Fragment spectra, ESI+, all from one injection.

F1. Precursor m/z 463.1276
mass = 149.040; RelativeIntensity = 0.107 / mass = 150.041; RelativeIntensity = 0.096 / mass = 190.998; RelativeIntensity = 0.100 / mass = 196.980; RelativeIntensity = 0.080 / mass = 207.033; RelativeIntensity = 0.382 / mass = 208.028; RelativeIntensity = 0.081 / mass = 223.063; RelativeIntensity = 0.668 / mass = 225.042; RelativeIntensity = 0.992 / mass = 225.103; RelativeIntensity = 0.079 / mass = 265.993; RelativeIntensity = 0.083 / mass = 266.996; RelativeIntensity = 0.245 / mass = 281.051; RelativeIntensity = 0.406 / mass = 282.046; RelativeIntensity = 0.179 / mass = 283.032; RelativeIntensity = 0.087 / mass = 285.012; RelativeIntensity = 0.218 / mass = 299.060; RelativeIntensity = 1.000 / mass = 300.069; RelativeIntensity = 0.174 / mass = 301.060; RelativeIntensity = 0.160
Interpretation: No confident formula. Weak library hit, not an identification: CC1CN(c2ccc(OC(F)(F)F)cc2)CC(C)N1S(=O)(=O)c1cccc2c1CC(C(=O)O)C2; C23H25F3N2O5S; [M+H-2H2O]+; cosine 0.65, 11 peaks. Retention 428 s.

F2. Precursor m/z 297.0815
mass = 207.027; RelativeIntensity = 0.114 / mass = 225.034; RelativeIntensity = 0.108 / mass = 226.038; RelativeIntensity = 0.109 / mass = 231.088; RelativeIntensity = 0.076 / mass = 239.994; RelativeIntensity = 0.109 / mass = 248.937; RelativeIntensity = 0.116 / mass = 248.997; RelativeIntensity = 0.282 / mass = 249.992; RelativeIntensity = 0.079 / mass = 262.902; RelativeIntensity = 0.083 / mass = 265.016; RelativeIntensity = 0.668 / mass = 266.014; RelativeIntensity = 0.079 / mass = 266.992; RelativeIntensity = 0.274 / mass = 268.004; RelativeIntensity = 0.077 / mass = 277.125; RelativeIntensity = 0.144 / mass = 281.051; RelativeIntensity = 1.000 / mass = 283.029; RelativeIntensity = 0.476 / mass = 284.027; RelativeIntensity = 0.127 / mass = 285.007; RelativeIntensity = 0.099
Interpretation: Reads as siloxane background ion. This scan alone may not settle the call. (p = 0.93). Retention 430 s.

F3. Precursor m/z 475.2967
mass = 131.098; RelativeIntensity = 0.033 / mass = 132.988; RelativeIntensity = 0.037 / mass = 147.117; RelativeIntensity = 0.041; assignment = C11H15+ / mass = 157.078; RelativeIntensity = 0.038 / mass = 231.079; RelativeIntensity = 0.034 / mass = 251.012; RelativeIntensity = 0.047 / mass = 251.048; RelativeIntensity = 0.876 / mass = 252.001; RelativeIntensity = 0.035 / mass = 252.049; RelativeIntensity = 0.185 / mass = 253.054; RelativeIntensity = 0.034 / mass = 270.054; RelativeIntensity = 0.044 / mass = 307.109; RelativeIntensity = 1.000; assignment = C16H20O4P+ / mass = 308.115; RelativeIntensity = 0.089 / mass = 325.134; RelativeIntensity = 0.043 / mass = 363.174; RelativeIntensity = 0.397; assignment = C20H28O4P+ / mass = 363.236; RelativeIntensity = 0.046 / mass = 364.173; RelativeIntensity = 0.076 / mass = 395.102; RelativeIntensity = 0.038
Interpretation: Likely formula C28H43O4P ([M+H]+, ion C28H44O4P+). Likely class: Organic phosphoric acids and derivatives. (p = 0.86). Retention 432 s.
Chance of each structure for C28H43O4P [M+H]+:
  bis(2,4-ditert-butylphenyl) hydrogen phosphate, CC(C)(C)c1ccc(OP(=O)(O)Oc2ccc(C(C)(C)C)cc2C(C)(C)C)c(C(C)(C)C)c1, p=30%
  bis(2,6-ditert-butylphenyl) hydrogen phosphate, CC(C)(C)c1cccc(C(C)(C)C)c1OP(=O)(O)Oc1c(C(C)(C)C)cccc1C(C)(C)C, p=7%
  CC(C)(C)CC(C)(C)c1ccc(OP(=O)(O)Oc2ccc(C(C)(C)CC(C)(C)C)cc2)cc1, p=4%
  bis(3,5-ditert-butylphenyl) hydrogen phosphate, CC(C)(C)c1cc(OP(=O)(O)Oc2cc(C(C)(C)C)cc(C(C)(C)C)c2)cc(C(C)(C)C)c1, p=3%
  not listed, p=56%

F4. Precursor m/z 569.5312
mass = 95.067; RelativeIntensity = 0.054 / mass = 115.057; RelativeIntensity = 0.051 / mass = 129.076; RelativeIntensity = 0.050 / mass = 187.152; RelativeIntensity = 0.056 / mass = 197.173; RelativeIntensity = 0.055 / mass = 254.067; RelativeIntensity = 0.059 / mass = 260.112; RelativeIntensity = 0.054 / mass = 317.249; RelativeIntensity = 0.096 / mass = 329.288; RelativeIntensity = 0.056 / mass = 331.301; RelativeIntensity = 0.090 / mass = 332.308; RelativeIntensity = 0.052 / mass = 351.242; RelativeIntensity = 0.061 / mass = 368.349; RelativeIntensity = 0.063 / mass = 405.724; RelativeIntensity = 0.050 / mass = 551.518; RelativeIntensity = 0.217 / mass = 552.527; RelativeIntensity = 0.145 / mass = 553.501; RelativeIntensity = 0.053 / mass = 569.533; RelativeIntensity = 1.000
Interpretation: Precursor loses H2O to 551.518. Tentative formulas, best first: C39H69O2+ 0.68. Top candidate: [M+H]+ of C39H68O2. Assuming C39H69O2+: main product ions: 553.501 C38H65O2+, 551.518 C39H67O+, 331.301 C23H39O+, 317.249 C21H33O2+. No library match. Retention 464 s.

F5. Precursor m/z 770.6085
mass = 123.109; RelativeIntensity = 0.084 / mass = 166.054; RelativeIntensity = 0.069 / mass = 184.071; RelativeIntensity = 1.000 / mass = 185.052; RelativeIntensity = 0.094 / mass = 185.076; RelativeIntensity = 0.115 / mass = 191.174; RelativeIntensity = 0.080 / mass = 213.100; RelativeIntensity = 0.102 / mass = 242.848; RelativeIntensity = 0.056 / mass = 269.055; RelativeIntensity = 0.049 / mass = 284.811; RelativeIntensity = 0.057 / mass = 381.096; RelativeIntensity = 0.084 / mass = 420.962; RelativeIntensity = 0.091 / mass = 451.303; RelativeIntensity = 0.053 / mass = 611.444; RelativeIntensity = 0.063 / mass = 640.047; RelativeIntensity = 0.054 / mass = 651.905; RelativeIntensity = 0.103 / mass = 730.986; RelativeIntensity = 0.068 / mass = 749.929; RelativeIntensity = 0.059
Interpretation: Ion formula probably C44H85NO7P+. Retention 487 s.

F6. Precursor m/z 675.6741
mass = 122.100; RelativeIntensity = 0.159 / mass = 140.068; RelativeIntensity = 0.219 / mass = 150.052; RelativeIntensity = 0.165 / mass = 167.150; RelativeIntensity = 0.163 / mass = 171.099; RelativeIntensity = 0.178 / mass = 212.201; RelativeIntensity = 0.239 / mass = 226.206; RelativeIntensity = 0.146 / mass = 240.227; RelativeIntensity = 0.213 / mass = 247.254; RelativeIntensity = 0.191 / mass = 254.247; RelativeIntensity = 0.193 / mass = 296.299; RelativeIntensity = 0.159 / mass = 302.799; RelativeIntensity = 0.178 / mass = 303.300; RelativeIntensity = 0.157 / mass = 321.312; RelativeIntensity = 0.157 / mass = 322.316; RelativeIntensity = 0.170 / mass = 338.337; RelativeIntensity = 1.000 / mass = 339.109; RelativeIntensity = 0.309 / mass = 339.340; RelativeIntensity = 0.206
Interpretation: Ion formula C44H87N2O2+; adduct and structure open. This scan alone may not settle the call. Some main peaks are unassigned, so the spectrum may be mixed. Retention 507 s.

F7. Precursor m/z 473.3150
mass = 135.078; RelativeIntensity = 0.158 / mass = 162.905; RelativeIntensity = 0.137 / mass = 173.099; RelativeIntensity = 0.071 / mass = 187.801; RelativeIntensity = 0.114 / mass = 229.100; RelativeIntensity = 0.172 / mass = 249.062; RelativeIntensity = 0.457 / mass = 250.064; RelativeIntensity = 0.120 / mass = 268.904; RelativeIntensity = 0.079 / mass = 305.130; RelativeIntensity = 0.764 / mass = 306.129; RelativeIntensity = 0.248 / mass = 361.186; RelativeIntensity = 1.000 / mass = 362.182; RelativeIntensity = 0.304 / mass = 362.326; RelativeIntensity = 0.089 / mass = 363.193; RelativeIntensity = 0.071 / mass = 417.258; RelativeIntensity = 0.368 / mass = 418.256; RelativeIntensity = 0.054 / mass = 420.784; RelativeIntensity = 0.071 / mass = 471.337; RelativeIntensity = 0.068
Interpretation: Ion formula probably C29H46O3P+. This scan alone may not settle the call. Some main peaks are unassigned, so the spectrum may be mixed. Retention 509 s.

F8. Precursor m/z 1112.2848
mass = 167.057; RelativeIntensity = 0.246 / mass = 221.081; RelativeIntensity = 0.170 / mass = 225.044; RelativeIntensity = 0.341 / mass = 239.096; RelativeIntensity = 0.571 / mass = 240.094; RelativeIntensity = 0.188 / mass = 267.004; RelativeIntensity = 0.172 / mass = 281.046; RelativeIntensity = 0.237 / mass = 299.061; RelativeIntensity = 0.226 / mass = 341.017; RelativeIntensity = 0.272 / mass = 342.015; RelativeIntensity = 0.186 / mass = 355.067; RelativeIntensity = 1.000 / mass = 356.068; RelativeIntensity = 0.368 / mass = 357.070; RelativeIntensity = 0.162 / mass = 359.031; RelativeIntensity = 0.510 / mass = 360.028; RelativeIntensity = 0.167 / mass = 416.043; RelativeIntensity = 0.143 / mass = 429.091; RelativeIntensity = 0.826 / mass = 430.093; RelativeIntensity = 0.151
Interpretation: Reads as siloxane background ion. (p = 0.95). Retention 540 s.

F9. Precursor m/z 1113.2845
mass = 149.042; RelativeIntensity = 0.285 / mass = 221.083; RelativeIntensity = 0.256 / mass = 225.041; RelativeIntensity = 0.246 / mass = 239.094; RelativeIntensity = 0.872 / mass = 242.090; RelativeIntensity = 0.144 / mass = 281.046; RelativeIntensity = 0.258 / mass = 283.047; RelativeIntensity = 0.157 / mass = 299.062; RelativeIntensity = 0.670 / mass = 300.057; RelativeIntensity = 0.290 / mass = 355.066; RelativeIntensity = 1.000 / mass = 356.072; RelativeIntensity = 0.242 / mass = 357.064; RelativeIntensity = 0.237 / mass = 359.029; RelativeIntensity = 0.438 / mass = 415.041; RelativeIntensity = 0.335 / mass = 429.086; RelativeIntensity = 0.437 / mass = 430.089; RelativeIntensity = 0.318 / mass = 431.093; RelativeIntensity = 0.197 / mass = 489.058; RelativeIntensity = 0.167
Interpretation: Reads as siloxane background ion. (p = 0.95). Retention 541 s.

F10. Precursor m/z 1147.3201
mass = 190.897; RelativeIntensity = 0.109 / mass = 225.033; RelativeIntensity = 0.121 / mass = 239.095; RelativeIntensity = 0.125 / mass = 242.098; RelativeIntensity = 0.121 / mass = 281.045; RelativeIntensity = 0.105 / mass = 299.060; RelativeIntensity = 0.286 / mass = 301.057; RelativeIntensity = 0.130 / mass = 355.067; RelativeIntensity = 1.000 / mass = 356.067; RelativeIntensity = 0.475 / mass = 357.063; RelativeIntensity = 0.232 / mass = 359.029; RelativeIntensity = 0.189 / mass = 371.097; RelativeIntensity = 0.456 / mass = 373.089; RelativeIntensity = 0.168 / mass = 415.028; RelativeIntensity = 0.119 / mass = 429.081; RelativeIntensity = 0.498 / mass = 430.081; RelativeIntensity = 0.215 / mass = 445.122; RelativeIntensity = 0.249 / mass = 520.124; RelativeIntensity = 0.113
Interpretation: Reads as siloxane background ion. This scan alone may not settle the call. (p = 0.93). Retention 543 s.

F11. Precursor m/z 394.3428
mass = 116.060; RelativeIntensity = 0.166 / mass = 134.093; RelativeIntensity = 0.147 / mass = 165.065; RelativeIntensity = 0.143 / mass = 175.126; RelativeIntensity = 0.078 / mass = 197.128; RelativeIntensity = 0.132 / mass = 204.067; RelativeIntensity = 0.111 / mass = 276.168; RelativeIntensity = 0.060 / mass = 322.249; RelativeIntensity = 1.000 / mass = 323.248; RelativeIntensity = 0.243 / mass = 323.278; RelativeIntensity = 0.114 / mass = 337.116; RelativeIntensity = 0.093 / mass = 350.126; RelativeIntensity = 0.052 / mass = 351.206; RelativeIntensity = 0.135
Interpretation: Ion formula C28H44N+; adduct and structure open. This scan alone may not settle the call. Retention 544 s.

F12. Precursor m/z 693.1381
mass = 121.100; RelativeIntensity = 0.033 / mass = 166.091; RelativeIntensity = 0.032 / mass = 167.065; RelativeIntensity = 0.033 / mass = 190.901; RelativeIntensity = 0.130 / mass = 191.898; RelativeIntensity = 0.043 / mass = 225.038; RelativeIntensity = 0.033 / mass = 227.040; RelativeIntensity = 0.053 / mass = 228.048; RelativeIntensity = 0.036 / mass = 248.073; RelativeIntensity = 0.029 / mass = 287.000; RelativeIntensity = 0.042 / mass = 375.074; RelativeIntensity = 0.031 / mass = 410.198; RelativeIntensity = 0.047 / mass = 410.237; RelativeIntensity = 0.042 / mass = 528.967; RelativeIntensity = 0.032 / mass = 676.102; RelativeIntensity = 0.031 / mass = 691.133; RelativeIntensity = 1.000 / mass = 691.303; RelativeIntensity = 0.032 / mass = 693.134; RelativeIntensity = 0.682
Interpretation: No confident formula. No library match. Retention 559 s.

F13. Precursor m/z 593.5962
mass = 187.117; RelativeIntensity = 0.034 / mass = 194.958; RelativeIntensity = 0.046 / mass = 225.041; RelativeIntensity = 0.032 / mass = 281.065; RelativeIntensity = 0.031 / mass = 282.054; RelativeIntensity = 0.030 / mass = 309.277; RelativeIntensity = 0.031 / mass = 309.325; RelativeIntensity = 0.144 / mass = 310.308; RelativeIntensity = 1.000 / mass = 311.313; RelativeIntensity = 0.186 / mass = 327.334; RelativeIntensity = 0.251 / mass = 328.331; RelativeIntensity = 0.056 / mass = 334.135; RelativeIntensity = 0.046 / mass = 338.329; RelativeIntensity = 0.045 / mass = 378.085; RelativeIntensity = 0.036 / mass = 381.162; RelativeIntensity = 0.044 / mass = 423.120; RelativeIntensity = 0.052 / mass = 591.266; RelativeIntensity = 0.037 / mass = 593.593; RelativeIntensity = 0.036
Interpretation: Ion formula probably C38H77N2O2+. This scan alone may not settle the call. Retention 573 s.

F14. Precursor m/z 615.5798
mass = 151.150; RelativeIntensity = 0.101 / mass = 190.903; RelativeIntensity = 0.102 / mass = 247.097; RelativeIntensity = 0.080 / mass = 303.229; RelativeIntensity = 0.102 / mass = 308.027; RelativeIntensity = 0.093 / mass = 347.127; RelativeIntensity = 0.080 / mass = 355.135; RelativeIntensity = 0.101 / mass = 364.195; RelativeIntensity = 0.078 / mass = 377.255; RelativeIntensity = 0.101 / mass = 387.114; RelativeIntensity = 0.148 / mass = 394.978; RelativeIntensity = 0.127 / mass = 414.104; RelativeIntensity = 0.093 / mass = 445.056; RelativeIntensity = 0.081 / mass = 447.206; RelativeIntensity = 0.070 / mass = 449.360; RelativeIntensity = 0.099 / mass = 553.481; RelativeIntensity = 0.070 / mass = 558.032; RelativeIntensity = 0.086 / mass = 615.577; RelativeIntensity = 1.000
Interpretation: Ion formula C38H76N2NaO2+; adduct and structure open. This ion alone may not settle the call. Retention 573 s.

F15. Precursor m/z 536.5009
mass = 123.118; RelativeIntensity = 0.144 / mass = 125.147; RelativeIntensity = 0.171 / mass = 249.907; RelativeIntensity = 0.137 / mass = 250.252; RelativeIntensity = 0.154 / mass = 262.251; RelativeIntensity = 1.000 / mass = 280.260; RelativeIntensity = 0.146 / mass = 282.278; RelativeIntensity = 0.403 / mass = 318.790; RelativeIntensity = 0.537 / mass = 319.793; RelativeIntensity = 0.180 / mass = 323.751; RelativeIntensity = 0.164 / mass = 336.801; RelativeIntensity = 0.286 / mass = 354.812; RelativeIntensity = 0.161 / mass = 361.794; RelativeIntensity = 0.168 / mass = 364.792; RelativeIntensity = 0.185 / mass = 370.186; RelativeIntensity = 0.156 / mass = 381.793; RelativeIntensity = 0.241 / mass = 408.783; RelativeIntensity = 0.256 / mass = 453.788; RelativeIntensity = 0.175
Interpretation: Ion formula probably C34H66NO3+. This scan alone may not settle the call. Some main peaks are unassigned, so the spectrum may be mixed. Retention 576 s.

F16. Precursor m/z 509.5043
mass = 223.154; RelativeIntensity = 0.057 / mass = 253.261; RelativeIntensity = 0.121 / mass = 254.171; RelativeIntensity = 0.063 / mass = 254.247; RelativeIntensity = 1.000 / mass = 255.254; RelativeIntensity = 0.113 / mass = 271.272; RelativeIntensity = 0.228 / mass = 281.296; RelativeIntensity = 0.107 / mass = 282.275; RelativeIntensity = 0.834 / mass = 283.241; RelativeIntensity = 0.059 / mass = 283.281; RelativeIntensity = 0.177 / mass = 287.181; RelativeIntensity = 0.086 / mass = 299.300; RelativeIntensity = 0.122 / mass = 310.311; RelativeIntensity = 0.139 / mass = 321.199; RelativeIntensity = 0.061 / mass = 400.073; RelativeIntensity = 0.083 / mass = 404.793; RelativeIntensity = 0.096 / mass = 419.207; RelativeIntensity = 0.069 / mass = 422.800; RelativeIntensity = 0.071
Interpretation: Ion formula C32H65N2O2+; adduct and structure open. This scan alone may not settle the call. Retention 582 s.

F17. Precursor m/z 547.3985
mass = 101.067; RelativeIntensity = 0.060 / mass = 193.014; RelativeIntensity = 1.000; assignment = C9H5O5+ / mass = 195.017; RelativeIntensity = 0.096 / mass = 211.018; RelativeIntensity = 0.051 / mass = 267.928; RelativeIntensity = 0.081 / mass = 269.136; RelativeIntensity = 0.063 / mass = 275.128; RelativeIntensity = 0.048; assignment = C16H19O4+ / mass = 276.262; RelativeIntensity = 0.050 / mass = 293.904; RelativeIntensity = 0.048 / mass = 305.094; RelativeIntensity = 0.046 / mass = 305.138; RelativeIntensity = 0.687; assignment = C17H21O5+ / mass = 306.139; RelativeIntensity = 0.222 / mass = 307.134; RelativeIntensity = 0.055 / mass = 312.110; RelativeIntensity = 0.063 / mass = 323.154; RelativeIntensity = 0.141 / mass = 367.980; RelativeIntensity = 0.069 / mass = 389.241; RelativeIntensity = 0.074 / mass = 460.977; RelativeIntensity = 0.069
Interpretation: Likely formula C33H54O6 ([M+H]+, ion C33H55O6+). This scan alone may not settle the call. (p = 0.83). Retention 592 s.
Chance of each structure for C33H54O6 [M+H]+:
  trioctyl benzene-1,2,4-tricarboxylate, CCCCCCCCOC(=O)c1ccc(C(=O)OCCCCCCCC)c(C(=O)OCCCCCCCC)c1, p=35%
  Tris(2-ethylhexyl)trimellitate, CCCCC(CC)COC(=O)c1ccc(C(=O)OCC(CC)CCCC)c(C(=O)OCC(CC)CCCC)c1, p=23%
  not listed, p=42%

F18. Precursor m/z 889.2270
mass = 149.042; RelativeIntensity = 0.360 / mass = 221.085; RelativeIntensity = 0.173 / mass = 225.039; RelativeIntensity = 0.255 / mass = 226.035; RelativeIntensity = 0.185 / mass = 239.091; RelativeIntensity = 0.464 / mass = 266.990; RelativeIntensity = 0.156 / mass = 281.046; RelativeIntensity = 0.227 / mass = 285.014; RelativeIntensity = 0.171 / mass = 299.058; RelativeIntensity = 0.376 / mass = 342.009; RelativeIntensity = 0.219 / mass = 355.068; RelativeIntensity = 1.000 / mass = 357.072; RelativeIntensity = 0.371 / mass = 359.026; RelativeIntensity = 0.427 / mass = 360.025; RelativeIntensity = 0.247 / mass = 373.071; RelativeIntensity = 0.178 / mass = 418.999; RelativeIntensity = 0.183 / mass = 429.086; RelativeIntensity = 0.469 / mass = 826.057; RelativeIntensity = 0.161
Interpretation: Reads as siloxane background ion. This scan alone may not settle the call. (p = 0.93). Retention 599 s.

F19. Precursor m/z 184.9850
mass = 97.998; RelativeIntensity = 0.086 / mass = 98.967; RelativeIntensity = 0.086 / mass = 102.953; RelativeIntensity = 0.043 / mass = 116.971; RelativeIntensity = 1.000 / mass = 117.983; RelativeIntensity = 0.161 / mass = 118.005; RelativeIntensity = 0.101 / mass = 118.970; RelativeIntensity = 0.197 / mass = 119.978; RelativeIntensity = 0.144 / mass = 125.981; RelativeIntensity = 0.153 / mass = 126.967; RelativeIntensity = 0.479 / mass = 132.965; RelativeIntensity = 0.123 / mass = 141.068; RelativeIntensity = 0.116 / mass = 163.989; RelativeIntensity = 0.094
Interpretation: Reads as inorganic or metal-containing ion. (p = 0.80). Retention 612 s.

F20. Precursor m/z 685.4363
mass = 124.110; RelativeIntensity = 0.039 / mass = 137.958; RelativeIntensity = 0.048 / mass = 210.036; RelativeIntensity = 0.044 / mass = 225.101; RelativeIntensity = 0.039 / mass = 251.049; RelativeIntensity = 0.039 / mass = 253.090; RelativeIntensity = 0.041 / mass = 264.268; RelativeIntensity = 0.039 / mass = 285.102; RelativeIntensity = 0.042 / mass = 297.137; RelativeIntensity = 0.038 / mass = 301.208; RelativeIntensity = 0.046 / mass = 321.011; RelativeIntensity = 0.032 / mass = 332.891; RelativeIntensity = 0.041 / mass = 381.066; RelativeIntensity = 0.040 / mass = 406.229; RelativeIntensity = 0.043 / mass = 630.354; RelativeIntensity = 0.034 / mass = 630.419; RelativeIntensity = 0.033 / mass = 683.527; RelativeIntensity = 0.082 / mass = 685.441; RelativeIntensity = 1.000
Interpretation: Ion formula probably C42H63NaO4P+. This ion alone may not settle the call. Retention 619 s.

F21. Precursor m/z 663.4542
mass = 115.075; RelativeIntensity = 0.109 / mass = 117.962; RelativeIntensity = 0.095 / mass = 150.992; RelativeIntensity = 0.086 / mass = 216.936; RelativeIntensity = 0.113 / mass = 217.054; RelativeIntensity = 0.084 / mass = 379.045; RelativeIntensity = 0.084 / mass = 437.106; RelativeIntensity = 0.112 / mass = 439.205; RelativeIntensity = 0.494; assignment = C26H32O4P+ / mass = 440.203; RelativeIntensity = 0.266 / mass = 468.938; RelativeIntensity = 0.093 / mass = 495.208; RelativeIntensity = 0.233 / mass = 495.269; RelativeIntensity = 1.000; assignment = C30H40O4P+ / mass = 496.273; RelativeIntensity = 0.529 / mass = 551.324; RelativeIntensity = 0.967 / mass = 552.327; RelativeIntensity = 0.331 / mass = 607.393; RelativeIntensity = 0.487; assignment = C38H56O4P+ (C4H8 lost) / mass = 608.398; RelativeIntensity = 0.308 / mass = 663.447; RelativeIntensity = 0.203; assignment = C42H64O4P+ (precursor)
Interpretation: [M+H]+ of C42H63O4P, probably Tris(2,4-di-tert-butylphenyl)phosphate, CC(C)(C)c1ccc(OP(=O)(Oc2ccc(C(C)(C)C)cc2C(C)(C)C)Oc2ccc(C(C)(C)C)cc2C(C)(C)C)c(C(C)(C)C)c1. Likely class: Organic phosphoric acids and derivatives. (p = 0.79). Retention 621 s.
Chance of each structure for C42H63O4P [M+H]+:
  Tris(2,4-di-tert-butylphenyl)phosphate, CC(C)(C)c1ccc(OP(=O)(Oc2ccc(C(C)(C)C)cc2C(C)(C)C)Oc2ccc(C(C)(C)C)cc2C(C)(C)C)c(C(C)(C)C)c1, p=79%
  not listed, p=21%

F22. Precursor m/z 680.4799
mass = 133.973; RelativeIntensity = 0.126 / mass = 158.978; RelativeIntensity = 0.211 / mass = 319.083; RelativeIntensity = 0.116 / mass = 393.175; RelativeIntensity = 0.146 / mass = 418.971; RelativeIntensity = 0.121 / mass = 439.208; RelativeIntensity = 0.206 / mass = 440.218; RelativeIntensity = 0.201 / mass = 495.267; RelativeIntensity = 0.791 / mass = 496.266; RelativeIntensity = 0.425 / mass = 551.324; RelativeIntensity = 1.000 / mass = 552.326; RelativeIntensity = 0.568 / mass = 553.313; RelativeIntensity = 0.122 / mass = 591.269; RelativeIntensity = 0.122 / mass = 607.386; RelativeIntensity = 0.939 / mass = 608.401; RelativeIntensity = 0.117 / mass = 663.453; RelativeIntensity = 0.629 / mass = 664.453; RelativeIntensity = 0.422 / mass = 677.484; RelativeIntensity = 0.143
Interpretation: Ion formula probably C42H67NO4P+. This scan alone may not settle the call. Retention 623 s.

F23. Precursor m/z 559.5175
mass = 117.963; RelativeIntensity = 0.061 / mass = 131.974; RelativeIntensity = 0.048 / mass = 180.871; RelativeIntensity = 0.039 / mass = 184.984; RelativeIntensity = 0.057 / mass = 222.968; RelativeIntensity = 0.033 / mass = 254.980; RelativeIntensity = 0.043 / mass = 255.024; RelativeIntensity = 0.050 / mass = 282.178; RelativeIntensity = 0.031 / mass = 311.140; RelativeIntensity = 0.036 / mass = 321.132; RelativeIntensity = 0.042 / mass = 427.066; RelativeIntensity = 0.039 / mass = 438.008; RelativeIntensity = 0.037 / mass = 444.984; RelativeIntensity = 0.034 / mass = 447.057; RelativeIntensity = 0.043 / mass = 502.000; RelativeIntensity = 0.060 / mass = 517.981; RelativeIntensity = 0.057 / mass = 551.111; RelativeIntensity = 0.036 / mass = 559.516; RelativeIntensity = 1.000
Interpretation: Ion formula probably C34H68N2NaO2+. This ion alone may not settle the call. Retention 625 s.

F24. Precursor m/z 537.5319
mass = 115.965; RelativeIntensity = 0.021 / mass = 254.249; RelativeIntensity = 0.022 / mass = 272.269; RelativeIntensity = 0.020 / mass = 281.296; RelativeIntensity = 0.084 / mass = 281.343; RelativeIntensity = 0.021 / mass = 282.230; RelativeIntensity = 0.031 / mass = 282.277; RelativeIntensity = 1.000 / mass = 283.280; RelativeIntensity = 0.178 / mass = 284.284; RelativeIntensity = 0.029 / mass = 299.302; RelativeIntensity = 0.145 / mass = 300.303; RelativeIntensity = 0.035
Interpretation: Ion formula C34H69N2O2+; adduct and structure open. This scan alone may not settle the call. Retention 627 s.

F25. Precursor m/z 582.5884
mass = 176.040; RelativeIntensity = 0.049 / mass = 233.077; RelativeIntensity = 0.078 / mass = 245.105; RelativeIntensity = 0.048 / mass = 268.957; RelativeIntensity = 0.045 / mass = 281.292; RelativeIntensity = 0.271 / mass = 281.869; RelativeIntensity = 0.045 / mass = 282.226; RelativeIntensity = 0.044 / mass = 282.277; RelativeIntensity = 1.000; assignment = C18H36NO+ / mass = 283.280; RelativeIntensity = 0.245 / mass = 299.278; RelativeIntensity = 0.054 / mass = 299.308; RelativeIntensity = 0.212; assignment = C18H39N2O+ / mass = 310.309; RelativeIntensity = 0.047; assignment = C20H40NO+ / mass = 336.965; RelativeIntensity = 0.068 / mass = 344.995; RelativeIntensity = 0.051 / mass = 399.274; RelativeIntensity = 0.053 / mass = 412.213; RelativeIntensity = 0.054 / mass = 437.969; RelativeIntensity = 0.053 / mass = 537.532; RelativeIntensity = 0.102; assignment = C34H69N2O2+ (C2H7N lost)
Interpretation: Ion formula probably C36H76N3O2+. This scan alone may not settle the call. (p = 0.67). Retention 627 s.
Chance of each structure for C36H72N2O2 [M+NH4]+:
  N-[2-(hexadecanoylamino)ethyl]octadecanamide, CCCCCCCCCCCCCCCCCC(=O)NCCNC(=O)CCCCCCCCCCCCCCC, p=30%
  not listed, p=70%

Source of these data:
Species: Oculina patagonica
Acquired on: maXis
Setting: 20 °C
Treatment: V. mediterranei alone in membrane
Method: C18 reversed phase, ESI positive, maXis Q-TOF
Material: coral tissue
Dataset: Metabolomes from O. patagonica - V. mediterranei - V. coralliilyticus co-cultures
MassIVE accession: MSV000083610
